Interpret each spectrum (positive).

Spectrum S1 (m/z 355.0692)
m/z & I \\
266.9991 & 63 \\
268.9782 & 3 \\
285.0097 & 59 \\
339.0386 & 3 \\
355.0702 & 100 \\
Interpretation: Reads as siloxane background ion. (p = 0.95). RT = 7.4 min

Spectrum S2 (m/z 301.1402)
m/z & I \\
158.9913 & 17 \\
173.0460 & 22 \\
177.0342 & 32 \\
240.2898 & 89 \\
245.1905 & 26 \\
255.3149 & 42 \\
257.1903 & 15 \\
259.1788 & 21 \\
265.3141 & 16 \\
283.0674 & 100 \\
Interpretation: Composition C16H22NaO4+; not identified further. Another ion of the same compound would help confirm this. RT = 6.9 min

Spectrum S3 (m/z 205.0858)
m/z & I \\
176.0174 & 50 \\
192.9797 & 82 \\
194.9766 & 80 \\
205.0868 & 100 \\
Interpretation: Ion formula probably C12H13O3+. A better scan would help confirm this. RT = 6.5 min

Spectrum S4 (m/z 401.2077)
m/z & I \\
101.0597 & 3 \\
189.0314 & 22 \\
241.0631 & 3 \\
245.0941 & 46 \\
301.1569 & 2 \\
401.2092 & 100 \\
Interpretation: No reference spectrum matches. Ranked ion formulas (unconfirmed): C20H34O6P+ (96% of fragment height). Under C20H34O6P+: main product ions: 301.1569 C15H26O4P+, 245.0941 C11H18O4P+, 241.0631 C11H14O4P+, 189.0314 C7H10O4P+, 101.0597 C5H9O2+. RT = 8.5 min

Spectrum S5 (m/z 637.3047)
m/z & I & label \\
337.0234 & 7 & C11H15O8P2+ \\
393.0863 & 17 & C15H23O8P2+ \\
469.1190 & 4 & C21H27O8P2+ \\
525.1801 & 38 & C25H35O8P2+ \\
581.2426 & 100 & C29H43O8P2+ \\
637.3057 & 14 & C33H51O8P2+ precursor \\
Interpretation: Ion formula probably C33H51O8P2+. Another ion of the same compound would help confirm this. (p = 0.64). RT = 8.1 min

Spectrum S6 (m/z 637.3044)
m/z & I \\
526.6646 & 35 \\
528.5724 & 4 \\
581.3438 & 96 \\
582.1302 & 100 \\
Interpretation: Ion formula probably C33H51O8P2+. Another ion of the same compound would help confirm this. Much of the strong signal is not assigned to this ion. RT = 7.8 min

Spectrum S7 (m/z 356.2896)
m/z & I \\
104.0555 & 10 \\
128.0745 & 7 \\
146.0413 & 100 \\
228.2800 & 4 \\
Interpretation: Composition C19H38N3O3+; not identified further. A better scan would help confirm this. Much of the strong signal is not assigned to this ion. RT = 8.2 min

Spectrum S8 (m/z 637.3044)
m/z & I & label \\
337.0246 & 13 & C11H15O8P2+ \\
393.0875 & 27 & C15H23O8P2+ \\
394.0908 & 6 &  \\
469.1193 & 7 & C21H27O8P2+ \\
525.1819 & 49 & C25H35O8P2+ \\
526.1852 & 19 &  \\
581.2441 & 100 & C29H43O8P2+ \\
582.2473 & 48 &  \\
637.3076 & 14 & C33H51O8P2+ precursor \\
Interpretation: Ion formula probably C33H51O8P2+. (p = 0.58). RT = 7.8 min.
Ranked candidates for C33H50O8P2 [M+H]+: 0.47 CC(C)(C)c1ccc(OP2(=O)OCC3(CO2)COP(=O)(Oc2ccc(C(C)(C)C)cc2C(C)(C)C)OC3)c(C(C)(C)C)c1; 0.53 not listed

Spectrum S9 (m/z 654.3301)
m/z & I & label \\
143.0827 & 5 &  \\
241.8396 & 4 &  \\
386.2178 & 5 &  \\
393.0873 & 8 & C15H23O8P2+ \\
469.0860 & 10 &  \\
525.1823 & 16 &  \\
526.1525 & 8 &  \\
581.2422 & 100 & C29H43O8P2+ \\
637.3079 & 26 &  \\
654.3252 & 5 & C33H54NO8P2+ precursor \\
Interpretation: Ion formula probably C33H54NO8P2+. (p = 0.58). RT = 8.0 min.
Ranked candidates for C33H50O8P2 [M+NH4]+: 0.33 CC(C)(C)c1ccc(OP2(=O)OCC3(CO2)COP(=O)(Oc2ccc(C(C)(C)C)cc2C(C)(C)C)OC3)c(C(C)(C)C)c1; 0.67 not listed

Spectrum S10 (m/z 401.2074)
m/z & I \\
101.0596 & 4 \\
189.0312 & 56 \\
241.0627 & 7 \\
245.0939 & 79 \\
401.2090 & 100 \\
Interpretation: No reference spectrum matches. Ranked ion formulas (unconfirmed): C20H34O6P+ (100% of fragment height). By mass alone: 101.0596 C5H9O2+. RT = 8.6 min

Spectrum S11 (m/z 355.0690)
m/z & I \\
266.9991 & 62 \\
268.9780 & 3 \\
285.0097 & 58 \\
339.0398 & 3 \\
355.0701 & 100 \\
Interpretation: Reads as siloxane background ion. (p = 0.95). RT = 8.8 min

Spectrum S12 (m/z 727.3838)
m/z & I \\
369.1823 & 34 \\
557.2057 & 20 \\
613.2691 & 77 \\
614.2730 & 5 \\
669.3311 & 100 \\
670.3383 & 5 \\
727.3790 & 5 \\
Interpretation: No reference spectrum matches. Ranked ion formulas (unconfirmed): C32H59N2O16+ (73% of fragment height). RT = 8.1 min

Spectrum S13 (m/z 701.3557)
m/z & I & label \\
189.0311 & 14 & C7H10O4P+ \\
241.0626 & 21 & C11H14O4P+ \\
245.0938 & 38 & C11H18O4P+ \\
401.2087 & 100 & C20H34O6P+ \\
Interpretation: Ion formula probably C35H59O10P2+. (p = 0.75). RT = 8.5 min

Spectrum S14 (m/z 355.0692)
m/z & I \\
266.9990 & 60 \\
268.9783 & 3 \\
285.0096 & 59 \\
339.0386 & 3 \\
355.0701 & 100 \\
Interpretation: Reads as siloxane background ion. (p = 0.95). RT = 8.7 min

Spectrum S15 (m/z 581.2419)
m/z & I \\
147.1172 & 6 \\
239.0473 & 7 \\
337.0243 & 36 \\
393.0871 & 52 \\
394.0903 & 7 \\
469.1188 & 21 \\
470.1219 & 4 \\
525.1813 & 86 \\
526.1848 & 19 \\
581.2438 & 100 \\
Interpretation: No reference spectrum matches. No confident formula. Mass differences fit C4H8 to 525.1813. By mass alone: 147.1172 C11H15+. RT = 7.9 min

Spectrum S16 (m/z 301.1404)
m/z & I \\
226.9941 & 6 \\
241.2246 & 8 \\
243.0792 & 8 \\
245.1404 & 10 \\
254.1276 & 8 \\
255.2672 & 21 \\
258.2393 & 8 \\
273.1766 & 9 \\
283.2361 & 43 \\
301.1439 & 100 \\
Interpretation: Composition C16H22NaO4+; not identified further. Another ion of the same compound would help confirm this. RT = 7.1 min

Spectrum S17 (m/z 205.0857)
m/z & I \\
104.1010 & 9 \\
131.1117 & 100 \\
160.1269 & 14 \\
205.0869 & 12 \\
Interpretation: Ion formula probably C12H13O3+. A better scan would help confirm this. Much of the strong signal is not assigned to this ion. RT = 7.7 min

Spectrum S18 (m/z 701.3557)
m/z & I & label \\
127.0154 & 67 & C2H8O4P+ \\
197.0574 & 15 & C6H14O5P+ \\
227.0680 & 100 & C7H16O6P+ \\
241.0625 & 16 & C11H14O4P+ \\
245.0938 & 31 & C11H18O4P+ \\
307.1094 & 22 & C16H20O4P+ \\
359.1408 & 16 & C20H24O4P+ \\
363.1720 & 70 & C20H28O4P+ \\
401.2088 & 57 & C20H34O6P+ \\
575.3500 & 76 & C33H52O6P+ \\
Interpretation: Ion formula probably C35H59O10P2+. (p = 0.56). RT = 8.9 min

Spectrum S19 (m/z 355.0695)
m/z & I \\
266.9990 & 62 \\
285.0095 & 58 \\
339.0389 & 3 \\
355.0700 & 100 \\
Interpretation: Reads as siloxane background ion. (p = 0.95). RT = 7.5 min

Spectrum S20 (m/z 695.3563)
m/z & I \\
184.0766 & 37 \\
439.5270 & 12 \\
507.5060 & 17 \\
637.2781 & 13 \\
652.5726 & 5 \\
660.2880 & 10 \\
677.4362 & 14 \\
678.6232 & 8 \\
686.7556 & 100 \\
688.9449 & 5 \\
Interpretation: Ion formula probably C35H57N2O8P2+. Another ion of the same compound would help confirm this. Much of the strong signal is not assigned to this ion. RT = 8.0 min

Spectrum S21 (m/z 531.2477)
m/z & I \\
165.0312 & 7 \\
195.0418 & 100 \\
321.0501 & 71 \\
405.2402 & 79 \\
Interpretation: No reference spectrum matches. Ranked ion formulas (unconfirmed): C22H45O10P2+ (100% of fragment height); C27H41NaO7P+ (100% of fragment height). RT = 7.3 min

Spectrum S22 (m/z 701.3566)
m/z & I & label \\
127.0154 & 9 & C2H8O4P+ \\
189.0311 & 15 & C7H10O4P+ \\
227.0680 & 17 & C7H16O6P+ \\
241.0625 & 22 & C11H14O4P+ \\
245.0938 & 39 & C11H18O4P+ \\
363.1719 & 10 & C20H28O4P+ \\
401.2087 & 100 & C20H34O6P+ \\
575.3500 & 13 & C33H52O6P+ \\
Interpretation: Ion formula probably C35H59O10P2+. (p = 0.56). RT = 9.0 min

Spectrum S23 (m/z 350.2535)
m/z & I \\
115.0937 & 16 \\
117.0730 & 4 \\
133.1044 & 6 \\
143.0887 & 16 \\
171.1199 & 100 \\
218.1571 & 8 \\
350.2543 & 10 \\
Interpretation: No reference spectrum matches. Ranked ion formulas (unconfirmed): C18H40NOS2+ (82% of fragment height). RT = 7.2 min

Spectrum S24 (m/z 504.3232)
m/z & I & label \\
319.1094 & 5 & C17H20O4P+ \\
375.1718 & 100 & C21H28O4P+ \\
431.2343 & 69 & C25H36O4P+ \\
487.2971 & 19 & C29H44O4P+ \\
Interpretation: Ion formula probably C29H47NO4P+. (p = 0.59). RT = 6.3 min.
Ranked candidates for C29H43O4P [M+NH4]+: 0.47 CC(C)(C)c1cc2c(c(C(C)(C)C)c1)OP(=O)(O)Oc1c(cc(C(C)(C)C)cc1C(C)(C)C)C2; 0.53 not listed

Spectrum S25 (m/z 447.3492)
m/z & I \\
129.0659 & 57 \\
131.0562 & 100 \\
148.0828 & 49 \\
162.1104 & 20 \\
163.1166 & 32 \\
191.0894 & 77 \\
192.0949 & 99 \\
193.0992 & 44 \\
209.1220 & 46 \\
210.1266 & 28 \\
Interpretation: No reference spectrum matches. No confident formula. By mass alone: 129.0659 C5H9N2O2+. RT = 7.0 min

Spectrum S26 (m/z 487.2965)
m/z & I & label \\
319.1093 & 20 & C17H20O4P+ \\
375.1720 & 100 & C21H28O4P+ \\
431.2344 & 15 & C25H36O4P+ \\
Interpretation: Tentatively CC(C)(C)c1cc2c(c(C(C)(C)C)c1)OP(=O)(O)Oc1c(cc(C(C)(C)C)cc1C(C)(C)C)C2 (C29H43O4P, [M+H]+). Likely class: Organic phosphoric acids and derivatives. (p = 0.54). RT = 6.4 min.
Ranked candidates for C29H43O4P [M+H]+: 0.54 CC(C)(C)c1cc2c(c(C(C)(C)C)c1)OP(=O)(O)Oc1c(cc(C(C)(C)C)cc1C(C)(C)C)C2; 0.04 CC(C)(C)c1ccc2c(C(C)(C)C)c1Cc1c(C(C)(C)C)ccc(c1C(C)(C)C)OP(=O)(O)O2; 0.04 COP1(=O)Oc2c(cc(C(C)(C)C)cc2C(C)(C)C)-c2cc(C(C)(C)C)cc(C(C)(C)C)c2O1; 0.04 CC(C)(C)c1cc2c(c(C(C)(C)C)c1)Cc1c(cc(C(C)(C)C)cc1C(C)(C)C)OP(=O)(O)O2; 0.34 not listed

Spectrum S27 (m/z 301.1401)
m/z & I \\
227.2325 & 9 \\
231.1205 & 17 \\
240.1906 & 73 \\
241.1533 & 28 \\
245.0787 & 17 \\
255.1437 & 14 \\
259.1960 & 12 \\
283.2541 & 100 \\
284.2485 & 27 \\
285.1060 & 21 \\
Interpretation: Composition C16H22NaO4+; not identified further. Another ion of the same compound would help confirm this. RT = 6.5 min

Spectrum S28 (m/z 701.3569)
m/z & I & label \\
189.0311 & 14 & C7H10O4P+ \\
241.0625 & 22 & C11H14O4P+ \\
245.0937 & 38 & C11H18O4P+ \\
401.2086 & 100 & C20H34O6P+ \\
Interpretation: Ion formula probably C35H59O10P2+. (p = 0.75). RT = 8.7 min

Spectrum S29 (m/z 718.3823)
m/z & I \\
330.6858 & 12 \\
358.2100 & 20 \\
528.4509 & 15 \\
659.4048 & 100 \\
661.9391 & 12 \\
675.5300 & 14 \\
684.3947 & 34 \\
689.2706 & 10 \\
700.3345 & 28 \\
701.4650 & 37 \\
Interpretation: Ion formula probably C35H62NO10P2+. Another ion of the same compound would help confirm this. Much of the strong signal is not assigned to this ion. RT = 8.5 min

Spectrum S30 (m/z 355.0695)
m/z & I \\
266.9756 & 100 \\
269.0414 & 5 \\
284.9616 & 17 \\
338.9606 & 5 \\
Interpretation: Reads as siloxane background ion. A better scan would help confirm this. (p = 0.93). RT = 7.5 min

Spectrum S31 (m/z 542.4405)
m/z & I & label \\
215.1280 & 89 & C11H19O4+ \\
283.2634 & 100 & C18H35O2+ \\
542.4425 & 59 & C31H60NO6+ precursor \\
Interpretation: Ion formula probably C31H60NO6+. (p = 0.67). RT = 7.4 min.
Ranked candidates for C31H60NO6 [M]+: 0.15 CCCCCCCCCCCCCCCC(=O)OCC[N+](C)(C)CCOC(=O)CCCCCCCC(=O)O (in silico); 0.85 not listed

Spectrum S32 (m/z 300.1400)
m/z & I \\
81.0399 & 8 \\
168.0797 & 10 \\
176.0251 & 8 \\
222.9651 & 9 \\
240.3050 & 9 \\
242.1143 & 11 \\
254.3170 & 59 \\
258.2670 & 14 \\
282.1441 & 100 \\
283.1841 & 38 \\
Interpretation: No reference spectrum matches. No confident formula. RT = 7.2 min

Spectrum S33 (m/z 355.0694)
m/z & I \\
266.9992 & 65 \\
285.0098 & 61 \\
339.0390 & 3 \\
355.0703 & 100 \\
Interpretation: Reads as siloxane background ion. (p = 0.95). RT = 6.4 min

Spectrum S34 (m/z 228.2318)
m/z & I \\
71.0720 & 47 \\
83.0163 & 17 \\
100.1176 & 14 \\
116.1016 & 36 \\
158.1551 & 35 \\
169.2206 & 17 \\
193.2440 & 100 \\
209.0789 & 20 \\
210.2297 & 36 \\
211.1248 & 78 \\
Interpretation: Ion formula probably C14H30NO+. A better scan would help confirm this. Much of the strong signal is not assigned to this ion. RT = 7.7 min

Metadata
Acquired on: LTQ Velos ETD
Study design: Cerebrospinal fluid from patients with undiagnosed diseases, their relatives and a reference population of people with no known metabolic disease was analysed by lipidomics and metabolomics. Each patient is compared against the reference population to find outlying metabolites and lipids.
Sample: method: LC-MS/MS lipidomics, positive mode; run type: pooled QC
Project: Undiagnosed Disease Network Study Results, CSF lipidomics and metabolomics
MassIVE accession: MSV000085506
